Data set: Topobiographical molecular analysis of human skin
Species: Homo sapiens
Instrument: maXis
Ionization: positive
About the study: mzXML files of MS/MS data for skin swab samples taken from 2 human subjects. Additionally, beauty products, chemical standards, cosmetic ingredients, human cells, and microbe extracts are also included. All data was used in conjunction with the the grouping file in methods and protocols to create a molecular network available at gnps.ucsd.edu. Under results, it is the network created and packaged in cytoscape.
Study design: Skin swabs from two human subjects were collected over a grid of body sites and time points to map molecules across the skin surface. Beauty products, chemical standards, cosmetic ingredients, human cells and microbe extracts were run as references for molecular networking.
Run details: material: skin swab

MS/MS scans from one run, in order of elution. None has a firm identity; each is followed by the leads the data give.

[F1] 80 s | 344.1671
strong (>30%): 105.0325 [C7H5O+] 163.0760 [C10H11O2+]
medium (5-30%): 103.0529 [C8H7+] 106.0380 127.9552 136.0645 149.1226 157.1110 164.0785 165.0702 [C13H9+] 171.0607 183.0067 183.0982 185.0800 [C9H13O4+] 189.0434 216.0508 [C8H10NO6+] 229.1230 [C15H17O2+] 234.9962 257.8764 277.7021 281.1771 301.0534 311.2224 316.1775 [C15H26NO6+ (loss of CO)] 320.0359 329.1096
Result: Tentative composition C16H26NO7+. Confidence 0.81.

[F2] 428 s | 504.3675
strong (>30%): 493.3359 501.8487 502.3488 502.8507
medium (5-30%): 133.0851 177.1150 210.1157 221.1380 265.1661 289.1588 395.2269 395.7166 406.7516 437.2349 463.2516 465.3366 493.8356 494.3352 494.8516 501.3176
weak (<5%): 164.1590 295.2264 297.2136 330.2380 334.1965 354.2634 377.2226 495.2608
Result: Tentative composition C30H50NO5+. Another ion of the same compound would help confirm this. Much of the strong signal is not assigned to this ion.

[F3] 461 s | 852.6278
strong (>30%): 148.9863 149.0591 [C9H9O2+] 162.9891 223.1512 [C10H23O5+] 232.2026 251.1823 [C12H27O5+] 274.1704 310.2715 337.0952 339.2907 393.2682 396.2391 [C21H34NO6+] 414.2222 437.2175 441.2251 442.2241 443.2230 451.9687 469.3201 483.3062 497.6530 505.3027 555.2812 662.4663 760.8745 831.6151 850.0694 850.5292
Result: Tentative composition C50H87NNaO8+. Another ion of the same compound would help confirm this. Confidence 0.63.

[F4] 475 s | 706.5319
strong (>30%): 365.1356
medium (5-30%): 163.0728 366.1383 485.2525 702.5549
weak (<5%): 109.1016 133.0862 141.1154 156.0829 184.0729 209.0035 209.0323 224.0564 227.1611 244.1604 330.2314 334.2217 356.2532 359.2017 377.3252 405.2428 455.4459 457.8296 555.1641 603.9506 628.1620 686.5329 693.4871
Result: Tentative composition C38H77NO8P+. This scan alone may not settle the call.

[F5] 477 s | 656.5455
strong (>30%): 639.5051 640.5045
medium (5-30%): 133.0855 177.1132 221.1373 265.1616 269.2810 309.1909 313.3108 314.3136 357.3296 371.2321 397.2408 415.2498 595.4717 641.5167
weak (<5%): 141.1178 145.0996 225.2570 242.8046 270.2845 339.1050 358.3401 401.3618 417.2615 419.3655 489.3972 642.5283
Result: Tentative composition C38H74NO7+.

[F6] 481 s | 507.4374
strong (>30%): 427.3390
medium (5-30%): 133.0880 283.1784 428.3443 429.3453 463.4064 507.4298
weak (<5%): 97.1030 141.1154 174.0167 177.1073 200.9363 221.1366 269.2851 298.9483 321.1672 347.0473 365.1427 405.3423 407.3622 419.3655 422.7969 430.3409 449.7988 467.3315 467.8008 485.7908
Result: Tentative composition C27H59N2O6+. Another ion of the same compound would help confirm this. Much of the strong signal is not assigned to this ion.
